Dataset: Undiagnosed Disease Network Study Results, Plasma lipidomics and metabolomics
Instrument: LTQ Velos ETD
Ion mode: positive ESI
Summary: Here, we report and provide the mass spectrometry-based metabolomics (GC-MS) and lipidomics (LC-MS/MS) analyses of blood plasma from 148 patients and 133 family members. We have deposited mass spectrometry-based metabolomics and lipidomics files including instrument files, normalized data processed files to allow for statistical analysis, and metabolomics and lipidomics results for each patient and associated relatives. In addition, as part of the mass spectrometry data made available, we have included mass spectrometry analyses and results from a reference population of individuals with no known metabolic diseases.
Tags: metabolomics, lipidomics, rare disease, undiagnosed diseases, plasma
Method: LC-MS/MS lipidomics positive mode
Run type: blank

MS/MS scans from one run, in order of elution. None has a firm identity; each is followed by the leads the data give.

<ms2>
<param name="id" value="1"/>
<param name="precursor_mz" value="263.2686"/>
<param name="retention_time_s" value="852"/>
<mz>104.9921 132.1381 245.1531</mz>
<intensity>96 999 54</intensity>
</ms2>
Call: Tentative composition C14H35N2O2+. (p = 0.74).
Fragment ions: 132.1381 C7H18NO+

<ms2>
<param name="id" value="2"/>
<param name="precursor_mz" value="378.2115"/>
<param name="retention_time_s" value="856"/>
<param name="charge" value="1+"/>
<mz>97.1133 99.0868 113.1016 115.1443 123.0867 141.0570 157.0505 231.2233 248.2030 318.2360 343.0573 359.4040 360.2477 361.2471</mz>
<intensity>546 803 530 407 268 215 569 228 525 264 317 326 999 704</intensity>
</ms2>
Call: Fragments with one fitting formula: 157.0505 C8H5N4+. No formula scored well. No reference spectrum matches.

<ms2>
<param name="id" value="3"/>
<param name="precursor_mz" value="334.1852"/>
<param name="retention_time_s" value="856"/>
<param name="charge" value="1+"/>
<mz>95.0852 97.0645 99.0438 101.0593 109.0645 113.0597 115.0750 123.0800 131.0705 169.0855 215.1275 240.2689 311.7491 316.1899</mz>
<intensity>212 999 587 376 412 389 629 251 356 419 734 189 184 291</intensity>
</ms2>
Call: Tentative composition C15H28NO7+. The call may need more than this one scan. (p = 0.81).
Fragment ions: 95.0852 C7H11+ | 97.0645 C6H9O+ | 99.0438 C5H7O2+ | 101.0593 C5H9O2+ | 109.0645 C7H9O+ | 113.0597 C6H9O2+ | 115.0750 C6H11O2+ | 123.0800 C8H11O+ | 131.0705 C6H11O3+ | 169.0855 C9H13O3+ | 215.1275 C11H19O4+

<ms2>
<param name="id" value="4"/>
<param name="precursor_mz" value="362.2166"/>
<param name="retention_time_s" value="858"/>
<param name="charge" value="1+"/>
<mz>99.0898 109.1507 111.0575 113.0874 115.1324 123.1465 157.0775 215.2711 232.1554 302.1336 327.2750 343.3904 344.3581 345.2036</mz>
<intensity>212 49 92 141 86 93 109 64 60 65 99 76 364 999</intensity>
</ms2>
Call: Composition C17H32NO7+; not identified further. This scan alone may not settle the call.

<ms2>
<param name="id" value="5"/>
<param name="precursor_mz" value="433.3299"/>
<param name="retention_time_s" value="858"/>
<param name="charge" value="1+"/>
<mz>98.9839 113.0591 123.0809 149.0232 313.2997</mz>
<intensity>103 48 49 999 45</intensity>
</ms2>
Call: Tentative composition C27H45O4+. (p = 0.87).
Fragment ions: 113.0591 C6H9O2+ | 123.0809 C8H11O+ | 149.0232 C8H5O3+

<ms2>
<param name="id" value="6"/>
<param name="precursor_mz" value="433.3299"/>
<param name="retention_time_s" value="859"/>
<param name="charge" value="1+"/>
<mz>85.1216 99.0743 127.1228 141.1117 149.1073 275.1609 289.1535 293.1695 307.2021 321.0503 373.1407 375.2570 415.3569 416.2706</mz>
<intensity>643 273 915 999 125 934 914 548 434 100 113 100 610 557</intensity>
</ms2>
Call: Tentative composition C27H45O4+. This scan alone may not settle the call. Much of the strong signal is not assigned to this ion.

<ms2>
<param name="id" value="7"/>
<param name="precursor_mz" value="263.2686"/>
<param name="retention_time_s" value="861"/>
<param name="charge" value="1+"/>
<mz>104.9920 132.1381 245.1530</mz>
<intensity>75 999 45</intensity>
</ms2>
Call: Tentative composition C14H35N2O2+. (p = 0.74).
Fragment ions: 132.1381 C7H18NO+

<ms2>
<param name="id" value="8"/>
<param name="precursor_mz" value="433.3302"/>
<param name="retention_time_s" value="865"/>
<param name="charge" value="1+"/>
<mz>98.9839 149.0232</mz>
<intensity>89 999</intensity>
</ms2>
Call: Tentative composition C27H45O4+. (p = 0.87).
Fragment ions: 149.0232 C8H5O3+

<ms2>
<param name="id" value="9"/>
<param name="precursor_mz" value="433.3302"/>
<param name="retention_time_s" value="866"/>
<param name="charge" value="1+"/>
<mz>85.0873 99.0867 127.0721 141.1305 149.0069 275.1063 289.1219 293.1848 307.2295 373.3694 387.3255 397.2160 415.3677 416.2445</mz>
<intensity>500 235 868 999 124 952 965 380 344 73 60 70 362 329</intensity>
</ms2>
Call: Tentative composition C27H45O4+. This scan alone may not settle the call. Much of the strong signal is not assigned to this ion.

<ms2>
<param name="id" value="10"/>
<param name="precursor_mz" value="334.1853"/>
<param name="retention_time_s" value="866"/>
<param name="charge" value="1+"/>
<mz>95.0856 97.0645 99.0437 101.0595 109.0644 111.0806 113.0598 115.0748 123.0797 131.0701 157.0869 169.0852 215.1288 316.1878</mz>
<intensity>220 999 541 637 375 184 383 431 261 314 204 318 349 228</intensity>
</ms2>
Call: Tentative composition C15H28NO7+. The call may need more than this one scan. (p = 0.80).
Fragment ions: 95.0856 C7H11+ | 97.0645 C6H9O+ | 99.0437 C5H7O2+ | 101.0595 C5H9O2+ | 109.0644 C7H9O+ | 111.0806 C7H11O+ | 113.0598 C6H9O2+ | 115.0748 C6H11O2+ | 123.0797 C8H11O+ | 131.0701 C6H11O3+ | 169.0852 C9H13O3+

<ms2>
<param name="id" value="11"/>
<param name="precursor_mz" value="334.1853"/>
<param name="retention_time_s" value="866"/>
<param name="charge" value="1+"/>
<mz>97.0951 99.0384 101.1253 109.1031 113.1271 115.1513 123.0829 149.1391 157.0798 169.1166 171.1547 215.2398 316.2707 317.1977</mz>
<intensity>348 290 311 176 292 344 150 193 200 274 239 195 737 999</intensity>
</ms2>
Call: Fragments with one fitting formula: 149.1391 C5H17N4O+. No formula scored well. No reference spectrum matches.

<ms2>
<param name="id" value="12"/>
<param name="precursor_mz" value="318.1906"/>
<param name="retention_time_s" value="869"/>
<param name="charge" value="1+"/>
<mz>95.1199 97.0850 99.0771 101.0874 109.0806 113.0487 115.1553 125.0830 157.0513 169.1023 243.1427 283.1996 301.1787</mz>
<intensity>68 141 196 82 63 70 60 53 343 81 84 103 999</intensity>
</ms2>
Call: Tentative composition C15H28NO6+. This scan alone may not settle the call. Much of the strong signal is not assigned to this ion.

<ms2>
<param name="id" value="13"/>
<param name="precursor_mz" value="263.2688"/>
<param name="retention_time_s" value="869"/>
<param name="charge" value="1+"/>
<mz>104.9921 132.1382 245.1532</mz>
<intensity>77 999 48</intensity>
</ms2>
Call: Tentative composition C14H35N2O2+. (p = 0.74).
Fragment ions: 132.1382 C7H18NO+

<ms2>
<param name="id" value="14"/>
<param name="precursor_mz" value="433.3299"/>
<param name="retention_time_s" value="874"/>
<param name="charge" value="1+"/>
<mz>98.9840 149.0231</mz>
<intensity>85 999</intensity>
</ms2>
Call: Likely formula C27H44O4 ([M+H]+, ion C27H45O4+). Likely class: Benzene and substituted derivatives. (p = 0.74).
Ranked candidates for C27H44O4 [M+H]+: 2-O-decyl 1-O-nonyl benzene-1,2-dicarboxylate, CCCCCCCCCCOC(=O)c1ccccc1C(=O)OCCCCCCCCC, p=10% | other, p=90%
Fragment ions: 149.0231 C8H5O3+

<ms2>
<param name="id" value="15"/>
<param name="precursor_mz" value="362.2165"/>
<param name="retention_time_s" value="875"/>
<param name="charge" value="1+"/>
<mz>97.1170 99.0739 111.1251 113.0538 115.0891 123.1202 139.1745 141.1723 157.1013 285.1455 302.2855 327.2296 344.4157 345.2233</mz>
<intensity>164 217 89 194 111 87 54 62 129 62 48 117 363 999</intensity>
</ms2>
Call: Composition C17H32NO7+; not identified further. This scan alone may not settle the call. Much of the strong signal is not assigned to this ion.

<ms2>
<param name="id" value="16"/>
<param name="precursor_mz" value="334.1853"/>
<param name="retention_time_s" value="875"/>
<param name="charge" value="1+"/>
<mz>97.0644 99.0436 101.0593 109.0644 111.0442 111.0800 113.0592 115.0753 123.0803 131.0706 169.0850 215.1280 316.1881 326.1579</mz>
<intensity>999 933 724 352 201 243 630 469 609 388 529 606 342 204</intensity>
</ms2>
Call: Tentative composition C15H28NO7+. The call may need more than this one scan. (p = 0.81).
Fragment ions: 97.0644 C6H9O+ | 99.0436 C5H7O2+ | 101.0593 C5H9O2+ | 109.0644 C7H9O+ | 111.0442 C6H7O2+ | 111.0800 C7H11O+ | 113.0592 C6H9O2+ | 115.0753 C6H11O2+ | 123.0803 C8H11O+ | 131.0706 C6H11O3+ | 169.0850 C9H13O3+ | 215.1280 C11H19O4+

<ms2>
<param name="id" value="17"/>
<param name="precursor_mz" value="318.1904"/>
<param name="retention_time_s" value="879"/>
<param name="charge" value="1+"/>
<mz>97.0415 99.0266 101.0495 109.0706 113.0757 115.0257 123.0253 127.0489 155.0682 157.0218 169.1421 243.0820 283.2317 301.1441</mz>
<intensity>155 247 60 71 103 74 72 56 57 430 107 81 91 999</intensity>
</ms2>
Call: Composition C15H28NO6+; not identified further. This scan alone may not settle the call. Much of the strong signal is not assigned to this ion.

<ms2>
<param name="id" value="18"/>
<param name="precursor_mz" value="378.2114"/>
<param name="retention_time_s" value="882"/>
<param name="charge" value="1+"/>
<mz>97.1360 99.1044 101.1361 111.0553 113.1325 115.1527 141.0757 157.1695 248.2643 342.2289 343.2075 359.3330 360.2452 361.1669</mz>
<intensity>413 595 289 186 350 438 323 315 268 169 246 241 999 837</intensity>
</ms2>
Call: Fragments with one fitting formula: 157.1695 C9H21N2+, 113.1325 C8H17+, 111.0553 C5H7N2O+. No formula scored well. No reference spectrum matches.

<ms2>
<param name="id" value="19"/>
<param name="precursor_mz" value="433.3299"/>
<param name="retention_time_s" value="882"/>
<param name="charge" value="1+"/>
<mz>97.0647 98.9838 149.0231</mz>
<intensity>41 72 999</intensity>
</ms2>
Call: Tentative composition C27H45O4+. (p = 0.87).
Fragment ions: 97.0647 C6H9O+ | 149.0231 C8H5O3+

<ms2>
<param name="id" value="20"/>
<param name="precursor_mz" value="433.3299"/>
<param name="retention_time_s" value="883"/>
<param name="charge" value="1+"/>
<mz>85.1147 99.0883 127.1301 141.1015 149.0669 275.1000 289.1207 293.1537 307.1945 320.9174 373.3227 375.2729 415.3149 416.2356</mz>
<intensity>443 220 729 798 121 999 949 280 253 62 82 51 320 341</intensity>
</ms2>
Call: Tentative composition C27H45O4+. This scan alone may not settle the call. Much of the strong signal is not assigned to this ion.

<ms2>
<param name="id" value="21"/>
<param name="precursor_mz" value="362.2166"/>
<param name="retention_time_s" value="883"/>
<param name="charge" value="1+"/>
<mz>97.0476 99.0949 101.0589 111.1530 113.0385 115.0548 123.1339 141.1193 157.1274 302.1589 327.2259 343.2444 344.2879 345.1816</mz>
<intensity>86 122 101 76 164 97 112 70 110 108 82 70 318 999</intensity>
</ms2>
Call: Composition C17H32NO7+; not identified further. This scan alone may not settle the call.

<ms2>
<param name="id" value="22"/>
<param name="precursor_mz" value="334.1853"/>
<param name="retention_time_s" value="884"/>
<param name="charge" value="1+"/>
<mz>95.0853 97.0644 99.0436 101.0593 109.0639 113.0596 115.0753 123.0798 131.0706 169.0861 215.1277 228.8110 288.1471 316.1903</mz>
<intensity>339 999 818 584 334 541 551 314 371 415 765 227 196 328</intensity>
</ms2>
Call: Tentative composition C15H28NO7+. The call may need more than this one scan. (p = 0.81).
Fragment ions: 95.0853 C7H11+ | 97.0644 C6H9O+ | 99.0436 C5H7O2+ | 101.0593 C5H9O2+ | 109.0639 C7H9O+ | 113.0596 C6H9O2+ | 115.0753 C6H11O2+ | 123.0798 C8H11O+ | 131.0706 C6H11O3+ | 169.0861 C9H13O3+ | 215.1277 C11H19O4+

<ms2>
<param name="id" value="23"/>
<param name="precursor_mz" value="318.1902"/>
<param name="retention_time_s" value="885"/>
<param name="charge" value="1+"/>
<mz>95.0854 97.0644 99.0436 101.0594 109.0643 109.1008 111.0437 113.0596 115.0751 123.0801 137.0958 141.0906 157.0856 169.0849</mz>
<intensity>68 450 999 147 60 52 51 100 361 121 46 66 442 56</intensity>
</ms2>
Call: Likely formula C15H24O6 ([M+NH4]+, ion C15H28NO6+). (p = 0.88).
Ranked candidates for C15H24O6 [M+NH4]+: CC=COC1C(C2COC(C)(C)O2)OC2OC(C)(C)OC21, p=11% | other, p=89%
Fragment ions: 95.0854 C7H11+ | 97.0644 C6H9O+ | 99.0436 C5H7O2+ | 101.0594 C5H9O2+ | 109.0643 C7H9O+ | 109.1008 C8H13+ | 111.0437 C6H7O2+ | 113.0596 C6H9O2+ | 115.0751 C6H11O2+ | 123.0801 C8H11O+ | 137.0958 C9H13O+ | 141.0906 C8H13O2+ | 157.0856 C8H13O3+ | 169.0849 C9H13O3+

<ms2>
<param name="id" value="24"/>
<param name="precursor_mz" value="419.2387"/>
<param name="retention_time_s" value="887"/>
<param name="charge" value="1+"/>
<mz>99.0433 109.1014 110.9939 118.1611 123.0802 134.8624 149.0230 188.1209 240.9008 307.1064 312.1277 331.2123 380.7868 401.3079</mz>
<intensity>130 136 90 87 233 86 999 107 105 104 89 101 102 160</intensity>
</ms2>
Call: Fragments with one fitting formula: 123.0802 C8H11O+, 109.1014 C8H13+. No formula scored well. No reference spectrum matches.

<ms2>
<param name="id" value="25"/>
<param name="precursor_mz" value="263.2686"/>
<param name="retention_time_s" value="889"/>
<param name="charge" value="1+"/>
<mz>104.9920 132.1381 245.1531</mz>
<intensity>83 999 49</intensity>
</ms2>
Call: Tentative composition C14H35N2O2+. (p = 0.74).
Fragment ions: 132.1381 C7H18NO+

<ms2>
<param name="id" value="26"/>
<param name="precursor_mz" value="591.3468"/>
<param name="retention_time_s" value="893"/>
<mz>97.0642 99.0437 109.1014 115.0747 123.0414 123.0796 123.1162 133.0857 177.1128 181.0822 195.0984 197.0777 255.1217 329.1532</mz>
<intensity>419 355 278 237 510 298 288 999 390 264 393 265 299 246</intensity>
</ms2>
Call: Fragments with one fitting formula: 133.0857 C6H13O3+, 123.1162 C9H15+, 109.1014 C8H13+, 99.0437 C5H7O2+. No formula scored well. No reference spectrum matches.

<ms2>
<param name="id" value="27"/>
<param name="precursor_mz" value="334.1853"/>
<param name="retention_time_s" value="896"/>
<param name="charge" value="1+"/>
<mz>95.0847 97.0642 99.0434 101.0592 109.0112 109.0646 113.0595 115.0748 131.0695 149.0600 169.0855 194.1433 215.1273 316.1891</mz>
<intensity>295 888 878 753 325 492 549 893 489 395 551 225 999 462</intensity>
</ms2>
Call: Tentative composition C15H28NO7+. The call may need more than this one scan. (p = 0.81).
Fragment ions: 95.0847 C7H11+ | 97.0642 C6H9O+ | 99.0434 C5H7O2+ | 101.0592 C5H9O2+ | 109.0646 C7H9O+ | 113.0595 C6H9O2+ | 115.0748 C6H11O2+ | 131.0695 C6H11O3+ | 149.0600 C9H9O2+ | 169.0855 C9H13O3+ | 215.1273 C11H19O4+

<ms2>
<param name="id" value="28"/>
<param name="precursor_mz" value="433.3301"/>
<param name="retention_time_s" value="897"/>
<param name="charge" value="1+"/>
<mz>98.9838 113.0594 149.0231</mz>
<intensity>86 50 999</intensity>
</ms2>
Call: Tentative composition C27H45O4+. (p = 0.87).
Fragment ions: 113.0594 C6H9O2+ | 149.0231 C8H5O3+

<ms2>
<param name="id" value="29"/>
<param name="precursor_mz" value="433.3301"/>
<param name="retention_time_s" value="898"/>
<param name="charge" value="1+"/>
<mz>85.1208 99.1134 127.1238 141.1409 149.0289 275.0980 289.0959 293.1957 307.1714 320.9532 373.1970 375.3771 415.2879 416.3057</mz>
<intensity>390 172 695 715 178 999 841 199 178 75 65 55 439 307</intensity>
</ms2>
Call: Tentative composition C27H45O4+. This scan alone may not settle the call. Much of the strong signal is not assigned to this ion.
